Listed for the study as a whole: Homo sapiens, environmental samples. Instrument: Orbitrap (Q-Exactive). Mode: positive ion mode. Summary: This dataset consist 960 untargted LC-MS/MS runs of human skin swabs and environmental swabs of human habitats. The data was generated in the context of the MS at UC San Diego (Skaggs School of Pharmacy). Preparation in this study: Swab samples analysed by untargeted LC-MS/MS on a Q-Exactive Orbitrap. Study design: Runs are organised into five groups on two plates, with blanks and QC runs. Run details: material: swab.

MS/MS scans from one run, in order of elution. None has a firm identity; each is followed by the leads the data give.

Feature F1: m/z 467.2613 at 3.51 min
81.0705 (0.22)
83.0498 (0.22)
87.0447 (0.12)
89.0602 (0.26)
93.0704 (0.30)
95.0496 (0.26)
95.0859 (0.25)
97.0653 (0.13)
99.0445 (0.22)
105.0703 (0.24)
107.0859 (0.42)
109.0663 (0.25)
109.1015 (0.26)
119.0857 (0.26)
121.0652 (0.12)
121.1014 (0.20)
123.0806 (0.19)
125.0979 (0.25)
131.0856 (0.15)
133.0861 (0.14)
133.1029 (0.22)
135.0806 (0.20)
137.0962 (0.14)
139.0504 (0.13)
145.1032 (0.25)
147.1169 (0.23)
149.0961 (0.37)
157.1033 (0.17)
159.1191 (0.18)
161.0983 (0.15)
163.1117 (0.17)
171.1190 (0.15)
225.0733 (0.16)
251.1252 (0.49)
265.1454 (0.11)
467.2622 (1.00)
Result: Ion C23H40NaO8+, likely [M+Na]+ of C23H40O8; structure open. This scan alone may not settle the call. Confidence 0.90.
Fragment ions: 81.0705: C6H9+; 83.0498: C5H7O+; 87.0447: C4H7O2+; 89.0602: C4H9O2+; 93.0704: C7H9+; 95.0496: C6H7O+; 95.0859: C7H11+; 97.0653: C6H9O+; 99.0445: C5H7O2+; 105.0703: C8H9+; 107.0859: C8H11+; 109.1015: C8H13+; 119.0857: C9H11+; 121.0652: C8H9O+; 121.1014: C9H13+; 131.0856: C10H11+; 137.0962: C9H13O+; 147.1169: C11H15+; 149.0961: C10H13O+; 163.1117: C11H15O+; 225.0733: C9H14NaO5+; 251.1252: C12H20NaO4+; 467.2622: C23H40NaO8+ (precursor)

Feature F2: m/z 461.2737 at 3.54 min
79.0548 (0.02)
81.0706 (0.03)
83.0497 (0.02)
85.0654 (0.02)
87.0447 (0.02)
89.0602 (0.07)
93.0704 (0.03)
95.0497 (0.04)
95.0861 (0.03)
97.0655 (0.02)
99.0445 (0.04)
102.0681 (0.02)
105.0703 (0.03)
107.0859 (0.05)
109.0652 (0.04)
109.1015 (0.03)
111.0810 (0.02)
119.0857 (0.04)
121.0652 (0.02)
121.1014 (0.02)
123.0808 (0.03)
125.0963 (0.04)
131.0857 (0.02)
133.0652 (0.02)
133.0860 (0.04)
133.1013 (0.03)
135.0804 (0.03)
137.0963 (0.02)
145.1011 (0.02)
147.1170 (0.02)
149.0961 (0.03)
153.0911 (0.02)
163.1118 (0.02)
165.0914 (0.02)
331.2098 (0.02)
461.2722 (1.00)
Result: Ion formula probably C21H42NaO9+. Another ion of the same compound would help confirm this. Confidence 0.65.
Fragment ions: 79.0548: C6H7+; 81.0706: C6H9+; 83.0497: C5H7O+; 85.0654: C5H9O+; 87.0447: C4H7O2+; 89.0602: C4H9O2+; 93.0704: C7H9+; 95.0497: C6H7O+; 95.0861: C7H11+; 97.0655: C6H9O+; 99.0445: C5H7O2+; 105.0703: C8H9+; 107.0859: C8H11+; 109.0652: C7H9O+; 109.1015: C8H13+; 111.0810: C7H11O+; 119.0857: C9H11+; 121.0652: C8H9O+; 121.1014: C9H13+; 131.0857: C10H11+; 133.0652: C9H9O+; 137.0963: C9H13O+; 145.1011: C11H13+; 147.1170: C11H15+; 149.0961: C10H13O+; 153.0911: C9H13O2+; 163.1118: C11H15O+; 165.0914: C10H13O2+; 331.2098: C15H32NaO6+; 461.2722: C21H42NaO9+ (precursor)

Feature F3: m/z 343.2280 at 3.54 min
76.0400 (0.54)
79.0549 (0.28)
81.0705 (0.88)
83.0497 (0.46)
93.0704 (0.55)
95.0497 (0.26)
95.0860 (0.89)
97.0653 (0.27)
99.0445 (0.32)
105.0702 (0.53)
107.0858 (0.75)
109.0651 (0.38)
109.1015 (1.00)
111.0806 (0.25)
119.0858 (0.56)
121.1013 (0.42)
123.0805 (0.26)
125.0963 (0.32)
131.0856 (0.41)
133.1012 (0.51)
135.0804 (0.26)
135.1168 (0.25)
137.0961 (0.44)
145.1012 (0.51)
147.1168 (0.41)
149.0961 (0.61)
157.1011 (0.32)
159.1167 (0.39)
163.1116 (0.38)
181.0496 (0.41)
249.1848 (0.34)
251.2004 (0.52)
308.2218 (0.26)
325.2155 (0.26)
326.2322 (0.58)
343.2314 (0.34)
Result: Ion formula probably C22H31O3+. This scan alone may not settle the call. Confidence 0.67.
Fragment ions: 79.0549: C6H7+; 81.0705: C6H9+; 83.0497: C5H7O+; 93.0704: C7H9+; 95.0497: C6H7O+; 95.0860: C7H11+; 97.0653: C6H9O+; 99.0445: C5H7O2+; 105.0702: C8H9+; 107.0858: C8H11+; 109.0651: C7H9O+; 109.1015: C8H13+; 111.0806: C7H11O+; 119.0858: C9H11+; 121.1013: C9H13+; 131.0856: C10H11+; 135.1168: C10H15+; 137.0961: C9H13O+; 145.1012: C11H13+; 147.1168: C11H15+; 149.0961: C10H13O+; 157.1011: C12H13+; 159.1167: C12H15+; 163.1116: C11H15O+; 249.1848: C16H25O2+ (C6H6O lost); 251.2004: C16H27O2+ (C6H4O lost); 325.2155: C22H29O2+ (H2O lost); 343.2314: C22H31O3+ (precursor)

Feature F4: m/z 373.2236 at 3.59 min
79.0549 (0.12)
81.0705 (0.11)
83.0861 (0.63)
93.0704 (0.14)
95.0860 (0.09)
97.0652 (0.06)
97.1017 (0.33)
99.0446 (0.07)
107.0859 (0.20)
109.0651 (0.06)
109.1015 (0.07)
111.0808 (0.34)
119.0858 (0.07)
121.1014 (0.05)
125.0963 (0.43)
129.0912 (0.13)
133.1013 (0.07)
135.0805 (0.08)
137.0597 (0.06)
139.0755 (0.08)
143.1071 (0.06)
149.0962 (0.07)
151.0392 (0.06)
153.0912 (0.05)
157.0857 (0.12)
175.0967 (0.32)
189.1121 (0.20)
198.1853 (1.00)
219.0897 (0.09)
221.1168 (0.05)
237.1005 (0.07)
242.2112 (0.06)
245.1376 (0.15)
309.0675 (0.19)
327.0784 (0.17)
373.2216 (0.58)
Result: Fragments with one fitting formula: 143.1071 C8H15O2+, 129.0912 C7H13O2+, 121.1014 C9H13+, 119.0858 C9H11+, 111.0808 C7H11O+, 109.1015 C8H13+, 109.0651 C7H9O+, 107.0859 C8H11+, 99.0446 C5H7O2+, 97.1017 C7H13+, 97.0652 C6H9O+, 95.0860 C7H11+, 93.0704 C7H9+, 83.0861 C6H11+, 81.0705 C6H9+, 79.0549 C6H7+. Formula candidates: C20H29N4O3+ (score 0.40, explains 81%). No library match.

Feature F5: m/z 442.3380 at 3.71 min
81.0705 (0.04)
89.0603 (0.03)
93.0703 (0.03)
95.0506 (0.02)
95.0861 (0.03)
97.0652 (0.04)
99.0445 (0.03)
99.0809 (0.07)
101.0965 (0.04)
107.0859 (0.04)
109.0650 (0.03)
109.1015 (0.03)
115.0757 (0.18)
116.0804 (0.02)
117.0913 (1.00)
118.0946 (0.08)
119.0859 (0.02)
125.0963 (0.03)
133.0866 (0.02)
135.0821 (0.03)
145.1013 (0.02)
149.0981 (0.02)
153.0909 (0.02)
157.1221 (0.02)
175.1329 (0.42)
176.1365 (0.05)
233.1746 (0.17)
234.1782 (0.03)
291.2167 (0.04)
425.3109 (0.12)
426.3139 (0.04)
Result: [M+NH4]+ of C21H44O8; probably PPG (7), CC(O)COC(C)COC(C)COC(C)COC(C)COC(C)COC(C)CO or a near isomer. Class: Organooxygen compounds. Confidence 0.80.
Fragment ions: 99.0809: C6H11O+; 101.0965: C6H13O+; 107.0859: C8H11+; 115.0757: C6H11O2+; 117.0913: C6H13O2+; 175.1329: C9H19O3+; 233.1746: C12H25O4+; 425.3109: C21H45O8+ (NH3 lost)
Ranked candidates for C21H44O8 [M+NH4]+: PPG (7), CC(O)COC(C)COC(C)COC(C)COC(C)COC(C)COC(C)CO (0.44); OCCCOCCCOCCCOCCCOCCCOCCCOCCCO (0.10); CC(O)COCC(C)OCC(C)OCC(C)OCC(C)OCC(C)OCC(C)O (0.07); something else (0.39)

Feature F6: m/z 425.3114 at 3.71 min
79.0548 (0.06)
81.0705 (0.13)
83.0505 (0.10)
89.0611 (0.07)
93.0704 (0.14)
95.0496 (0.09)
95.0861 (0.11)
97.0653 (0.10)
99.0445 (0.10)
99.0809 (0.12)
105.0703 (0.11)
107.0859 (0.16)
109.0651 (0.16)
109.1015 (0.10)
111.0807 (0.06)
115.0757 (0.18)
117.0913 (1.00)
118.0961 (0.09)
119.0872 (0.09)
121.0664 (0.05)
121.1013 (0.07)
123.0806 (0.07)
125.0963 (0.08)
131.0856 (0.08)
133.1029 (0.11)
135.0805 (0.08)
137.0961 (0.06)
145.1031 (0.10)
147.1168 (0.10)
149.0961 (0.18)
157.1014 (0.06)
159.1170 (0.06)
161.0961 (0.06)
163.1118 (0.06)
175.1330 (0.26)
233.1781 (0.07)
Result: [M+H]+ of C21H44O8; probably PPG (7), CC(O)COC(C)COC(C)COC(C)COC(C)COC(C)COC(C)CO or a near isomer. Class: Organooxygen compounds. Confidence 0.76.
Fragment ions: 79.0548: C6H7+; 81.0705: C6H9+; 93.0704: C7H9+; 95.0496: C6H7O+; 95.0861: C7H11+; 97.0653: C6H9O+; 99.0445: C5H7O2+; 99.0809: C6H11O+; 105.0703: C8H9+; 107.0859: C8H11+; 109.0651: C7H9O+; 109.1015: C8H13+; 111.0807: C7H11O+; 115.0757: C6H11O2+; 117.0913: C6H13O2+; 121.1013: C9H13+; 131.0856: C10H11+; 137.0961: C9H13O+; 147.1168: C11H15+; 149.0961: C10H13O+; 157.1014: C12H13+; 159.1170: C12H15+; 161.0961: C11H13O+; 163.1118: C11H15O+; 175.1330: C9H19O3+
Ranked candidates for C21H44O8 [M+H]+: PPG (7), CC(O)COC(C)COC(C)COC(C)COC(C)COC(C)COC(C)CO (0.33); OCCCOCCCOCCCOCCCOCCCOCCCOCCCO (0.05); CC(O)COCC(C)OCC(C)OCC(C)OCC(C)OCC(C)OCC(C)O (0.04); something else (0.58)

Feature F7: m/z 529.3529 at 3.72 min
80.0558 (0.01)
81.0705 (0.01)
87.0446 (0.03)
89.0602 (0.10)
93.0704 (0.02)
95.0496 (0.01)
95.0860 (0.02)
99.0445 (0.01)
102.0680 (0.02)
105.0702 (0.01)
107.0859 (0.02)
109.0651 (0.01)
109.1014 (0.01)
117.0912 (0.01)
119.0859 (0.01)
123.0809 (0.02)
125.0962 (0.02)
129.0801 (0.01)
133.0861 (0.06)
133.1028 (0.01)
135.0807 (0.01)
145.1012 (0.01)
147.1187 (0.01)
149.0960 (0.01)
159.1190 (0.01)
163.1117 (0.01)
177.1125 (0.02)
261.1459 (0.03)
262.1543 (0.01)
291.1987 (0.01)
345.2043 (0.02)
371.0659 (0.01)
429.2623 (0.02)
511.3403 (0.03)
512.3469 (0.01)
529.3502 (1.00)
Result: Fragments with one fitting formula: 145.1012 C11H13+, 119.0859 C9H11+, 117.0912 C6H13O2+, 109.1014 C8H13+, 109.0651 C7H9O+, 107.0859 C8H11+, 105.0702 C8H9+, 99.0445 C5H7O2+, 95.0860 C7H11+, 95.0496 C6H7O+, 93.0704 C7H9+, 89.0602 C4H9O2+, 87.0446 C4H7O2+, 81.0705 C6H9+. Formula: undetermined. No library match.

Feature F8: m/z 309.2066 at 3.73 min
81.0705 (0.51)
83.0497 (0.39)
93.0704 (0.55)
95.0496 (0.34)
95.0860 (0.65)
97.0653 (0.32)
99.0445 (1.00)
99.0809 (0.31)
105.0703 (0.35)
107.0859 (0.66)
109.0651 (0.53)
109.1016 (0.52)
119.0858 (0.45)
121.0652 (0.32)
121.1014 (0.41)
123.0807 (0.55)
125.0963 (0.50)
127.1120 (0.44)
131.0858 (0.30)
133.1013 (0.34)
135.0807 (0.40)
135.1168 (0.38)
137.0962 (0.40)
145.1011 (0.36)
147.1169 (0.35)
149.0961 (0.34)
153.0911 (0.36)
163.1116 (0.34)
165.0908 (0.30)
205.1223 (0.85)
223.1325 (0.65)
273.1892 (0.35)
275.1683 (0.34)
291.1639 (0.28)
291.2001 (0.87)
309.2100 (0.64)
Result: Fragments with one fitting formula: 147.1169 C11H15+, 145.1011 C11H13+, 135.1168 C10H15+, 131.0858 C10H11+, 127.1120 C8H15O+, 121.1014 C9H13+, 121.0652 C8H9O+, 119.0858 C9H11+, 109.1016 C8H13+, 109.0651 C7H9O+, 107.0859 C8H11+, 105.0703 C8H9+, 99.0809 C6H11O+, 99.0445 C5H7O2+, 97.0653 C6H9O+, 95.0860 C7H11+, 95.0496 C6H7O+, 93.0704 C7H9+, 83.0497 C5H7O+, 81.0705 C6H9+. Formula: undetermined. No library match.

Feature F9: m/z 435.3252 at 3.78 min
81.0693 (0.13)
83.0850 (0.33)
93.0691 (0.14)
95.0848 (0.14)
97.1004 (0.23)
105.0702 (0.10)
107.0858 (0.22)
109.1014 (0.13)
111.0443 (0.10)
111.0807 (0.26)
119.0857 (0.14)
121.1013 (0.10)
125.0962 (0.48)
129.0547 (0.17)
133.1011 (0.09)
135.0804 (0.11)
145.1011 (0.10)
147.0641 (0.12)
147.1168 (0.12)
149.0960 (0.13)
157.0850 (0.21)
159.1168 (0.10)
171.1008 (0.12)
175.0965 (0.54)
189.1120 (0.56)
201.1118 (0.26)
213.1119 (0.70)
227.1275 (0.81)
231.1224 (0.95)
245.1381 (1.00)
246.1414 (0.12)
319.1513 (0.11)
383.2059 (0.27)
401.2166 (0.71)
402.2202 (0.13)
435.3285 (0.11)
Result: The ion is C30H43O2+. Another ion of the same compound would help confirm this. Much of the strong signal is not assigned to this ion.

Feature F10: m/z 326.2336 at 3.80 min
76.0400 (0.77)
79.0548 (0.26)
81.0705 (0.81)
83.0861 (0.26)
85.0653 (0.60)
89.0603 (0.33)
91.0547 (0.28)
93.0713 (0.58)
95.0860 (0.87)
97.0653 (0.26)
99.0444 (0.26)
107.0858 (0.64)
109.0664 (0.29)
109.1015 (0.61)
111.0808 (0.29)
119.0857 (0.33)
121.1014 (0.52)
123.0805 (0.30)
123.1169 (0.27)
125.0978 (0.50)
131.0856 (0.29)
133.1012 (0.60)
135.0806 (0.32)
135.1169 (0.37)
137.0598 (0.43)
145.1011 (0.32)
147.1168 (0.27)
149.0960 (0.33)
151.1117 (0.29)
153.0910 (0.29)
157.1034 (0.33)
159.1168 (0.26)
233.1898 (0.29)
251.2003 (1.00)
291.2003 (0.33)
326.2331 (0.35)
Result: The ion is C18H32NO4+. This scan alone may not settle the call. Confidence 0.90.
Fragment ions: 76.0400: C2H6NO2+; 79.0548: C6H7+; 81.0705: C6H9+; 83.0861: C6H11+; 85.0653: C5H9O+; 91.0547: C7H7+; 95.0860: C7H11+; 97.0653: C6H9O+; 99.0444: C5H7O2+; 107.0858: C8H11+; 109.1015: C8H13+; 111.0808: C7H11O+; 119.0857: C9H11+; 121.1014: C9H13+; 123.1169: C9H15+; 131.0856: C10H11+; 135.1169: C10H15+; 137.0598: C8H9O2+; 145.1011: C11H13+; 147.1168: C11H15+; 149.0960: C10H13O+; 151.1117: C10H15O+; 153.0910: C9H13O2+; 159.1168: C12H15+; 233.1898: C16H25O+ (C2H7NO3 lost); 251.2003: C16H27O2+ (C2H5NO2 lost); 326.2331: C18H32NO4+ (precursor)

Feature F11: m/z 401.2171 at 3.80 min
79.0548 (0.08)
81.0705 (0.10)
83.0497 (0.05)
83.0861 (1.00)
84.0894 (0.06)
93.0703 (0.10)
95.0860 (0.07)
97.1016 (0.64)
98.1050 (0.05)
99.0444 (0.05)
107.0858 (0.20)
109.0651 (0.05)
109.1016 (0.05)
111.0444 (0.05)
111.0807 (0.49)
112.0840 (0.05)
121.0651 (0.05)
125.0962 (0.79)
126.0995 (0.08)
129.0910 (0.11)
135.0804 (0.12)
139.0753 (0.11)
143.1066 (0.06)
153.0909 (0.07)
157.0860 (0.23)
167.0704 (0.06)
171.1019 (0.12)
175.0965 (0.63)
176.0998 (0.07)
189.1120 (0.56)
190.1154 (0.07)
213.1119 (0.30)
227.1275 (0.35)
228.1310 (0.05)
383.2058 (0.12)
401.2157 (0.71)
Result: Ion formula probably C20H33O8+. Confidence 0.70.
Fragment ions: 79.0548: C6H7+; 81.0705: C6H9+; 83.0497: C5H7O+; 83.0861: C6H11+; 93.0703: C7H9+; 95.0860: C7H11+; 97.1016: C7H13+; 99.0444: C5H7O2+; 107.0858: C8H11+; 109.0651: C7H9O+; 109.1016: C8H13+; 111.0444: C6H7O2+; 111.0807: C7H11O+; 121.0651: C8H9O+; 129.0910: C7H13O2+; 139.0753: C8H11O2+; 143.1066: C8H15O2+; 153.0909: C9H13O2+; 157.0860: C8H13O3+; 167.0704: C9H11O3+; 171.1019: C9H15O3+; 175.0965: C8H15O4+; 189.1120: C9H17O4+; 213.1119: C11H17O4+; 227.1275: C12H19O4+; 383.2058: C20H31O7+ (H2O lost); 401.2157: C20H33O8+ (precursor)

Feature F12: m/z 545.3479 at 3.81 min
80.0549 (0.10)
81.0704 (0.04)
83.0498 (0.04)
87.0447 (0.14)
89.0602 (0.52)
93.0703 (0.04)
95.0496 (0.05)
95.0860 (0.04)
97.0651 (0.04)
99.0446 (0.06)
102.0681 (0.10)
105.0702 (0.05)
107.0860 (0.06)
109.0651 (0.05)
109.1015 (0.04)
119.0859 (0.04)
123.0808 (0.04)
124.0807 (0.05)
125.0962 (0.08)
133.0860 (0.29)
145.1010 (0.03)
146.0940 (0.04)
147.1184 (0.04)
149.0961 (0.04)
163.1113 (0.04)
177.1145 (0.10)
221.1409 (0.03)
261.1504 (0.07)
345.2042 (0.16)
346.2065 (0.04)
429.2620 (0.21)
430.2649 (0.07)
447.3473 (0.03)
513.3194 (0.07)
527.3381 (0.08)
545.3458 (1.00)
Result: Losses from the precursor: H2O to 527.3381. Fragments with one fitting formula: 145.1010 C11H13+, 119.0859 C9H11+, 109.1015 C8H13+, 109.0651 C7H9O+, 107.0860 C8H11+, 105.0702 C8H9+, 99.0446 C5H7O2+, 97.0651 C6H9O+, 95.0860 C7H11+, 95.0496 C6H7O+, 93.0703 C7H9+, 89.0602 C4H9O2+, 87.0447 C4H7O2+, 83.0498 C5H7O+, 81.0704 C6H9+. Formula: undetermined. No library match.

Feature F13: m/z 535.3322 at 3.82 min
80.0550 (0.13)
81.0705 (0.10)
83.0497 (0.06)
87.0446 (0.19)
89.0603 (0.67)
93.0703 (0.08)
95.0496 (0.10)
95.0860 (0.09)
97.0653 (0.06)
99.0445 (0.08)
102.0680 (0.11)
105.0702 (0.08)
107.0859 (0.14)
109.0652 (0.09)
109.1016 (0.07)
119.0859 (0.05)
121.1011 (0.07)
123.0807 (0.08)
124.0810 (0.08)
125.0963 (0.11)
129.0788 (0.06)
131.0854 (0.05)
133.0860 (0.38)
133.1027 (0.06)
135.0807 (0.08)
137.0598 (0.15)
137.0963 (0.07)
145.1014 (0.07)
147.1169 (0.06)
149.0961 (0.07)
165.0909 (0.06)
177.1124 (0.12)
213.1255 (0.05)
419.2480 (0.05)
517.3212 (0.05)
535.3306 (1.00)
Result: Fragments with one fitting formula: 147.1169 C11H15+, 145.1014 C11H13+, 137.0963 C9H13O+, 131.0854 C10H11+, 121.1011 C9H13+, 119.0859 C9H11+, 109.1016 C8H13+, 109.0652 C7H9O+, 107.0859 C8H11+, 105.0702 C8H9+, 99.0445 C5H7O2+, 97.0653 C6H9O+, 95.0860 C7H11+, 95.0496 C6H7O+, 93.0703 C7H9+, 89.0603 C4H9O2+, 87.0446 C4H7O2+, 83.0497 C5H7O+, 81.0705 C6H9+. Formula: undetermined. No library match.

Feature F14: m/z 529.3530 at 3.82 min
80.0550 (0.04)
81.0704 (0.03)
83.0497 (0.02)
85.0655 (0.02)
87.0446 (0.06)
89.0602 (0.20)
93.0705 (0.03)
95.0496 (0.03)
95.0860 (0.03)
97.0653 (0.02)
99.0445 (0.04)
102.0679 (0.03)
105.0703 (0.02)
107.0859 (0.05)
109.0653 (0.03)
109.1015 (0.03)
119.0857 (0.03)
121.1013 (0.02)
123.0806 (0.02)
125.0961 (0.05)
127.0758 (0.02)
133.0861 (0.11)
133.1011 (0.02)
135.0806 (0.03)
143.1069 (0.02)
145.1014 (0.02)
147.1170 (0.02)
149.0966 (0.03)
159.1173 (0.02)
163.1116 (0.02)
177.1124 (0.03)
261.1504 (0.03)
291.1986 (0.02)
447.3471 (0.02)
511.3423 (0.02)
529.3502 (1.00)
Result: Losses from the precursor: H2O to 511.3423. Fragments with one fitting formula: 159.1173 C12H15+, 149.0966 C10H13O+, 147.1170 C11H15+, 145.1014 C11H13+, 143.1069 C8H15O2+, 127.0758 C7H11O2+, 121.1013 C9H13+, 119.0857 C9H11+, 109.1015 C8H13+, 109.0653 C7H9O+, 107.0859 C8H11+, 105.0703 C8H9+, 99.0445 C5H7O2+, 97.0653 C6H9O+, 95.0860 C7H11+, 95.0496 C6H7O+, 93.0705 C7H9+, 89.0602 C4H9O2+, 87.0446 C4H7O2+, 85.0655 C5H9O+, 83.0497 C5H7O+, 81.0704 C6H9+. Formula: undetermined. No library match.

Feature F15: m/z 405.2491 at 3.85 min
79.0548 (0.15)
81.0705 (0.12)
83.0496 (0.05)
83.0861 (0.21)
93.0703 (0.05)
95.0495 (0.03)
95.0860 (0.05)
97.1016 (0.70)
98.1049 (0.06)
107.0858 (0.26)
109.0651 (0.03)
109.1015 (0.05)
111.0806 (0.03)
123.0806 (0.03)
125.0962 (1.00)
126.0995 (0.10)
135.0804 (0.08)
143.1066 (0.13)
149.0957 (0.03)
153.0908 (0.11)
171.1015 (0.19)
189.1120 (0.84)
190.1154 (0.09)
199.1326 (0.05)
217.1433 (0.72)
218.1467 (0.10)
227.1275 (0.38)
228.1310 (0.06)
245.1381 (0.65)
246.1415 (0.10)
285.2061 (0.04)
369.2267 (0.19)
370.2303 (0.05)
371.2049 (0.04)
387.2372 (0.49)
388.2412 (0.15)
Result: Ion formula probably C20H37O8+.
Fragment ions: 79.0548: C6H7+; 81.0705: C6H9+; 83.0496: C5H7O+; 83.0861: C6H11+; 93.0703: C7H9+; 95.0860: C7H11+; 97.1016: C7H13+; 107.0858: C8H11+; 109.1015: C8H13+; 143.1066: C8H15O2+; 153.0908: C9H13O2+; 171.1015: C9H15O3+; 189.1120: C9H17O4+; 199.1326: C11H19O3+; 217.1433: C11H21O4+; 227.1275: C12H19O4+; 245.1381: C12H21O5+; 285.2061: C16H29O4+; 369.2267: C20H33O6+ (2 H2O lost); 387.2372: C20H35O7+ (H2O lost)

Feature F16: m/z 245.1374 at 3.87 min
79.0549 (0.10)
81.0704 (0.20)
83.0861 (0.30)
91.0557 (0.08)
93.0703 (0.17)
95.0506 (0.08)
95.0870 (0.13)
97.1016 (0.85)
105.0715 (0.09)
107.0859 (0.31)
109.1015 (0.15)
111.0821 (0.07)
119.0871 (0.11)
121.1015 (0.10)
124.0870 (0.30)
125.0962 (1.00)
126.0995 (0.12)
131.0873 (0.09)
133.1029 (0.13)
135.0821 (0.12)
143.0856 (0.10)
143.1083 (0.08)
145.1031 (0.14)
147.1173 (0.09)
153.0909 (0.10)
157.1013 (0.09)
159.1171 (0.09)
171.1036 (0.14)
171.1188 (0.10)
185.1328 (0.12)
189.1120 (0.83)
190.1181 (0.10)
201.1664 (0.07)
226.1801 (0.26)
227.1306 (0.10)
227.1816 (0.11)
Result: Formula candidates: C12H21O5+ (score 0.73, explains 56%). The first would be C12H20O5 as [M+H]+. If C12H21O5+: assigned ions: 189.1120 C9H17O4+, 153.0909 C9H13O2+, 147.1173 C11H15+, 143.0856 C11H11+, 121.1015 C9H13+, 109.1015 C8H13+, 107.0859 C8H11+, 97.1016 C7H13+, 93.0703 C7H9+, 83.0861 C6H11+, 81.0704 C6H9+, 79.0549 C6H7+. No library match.
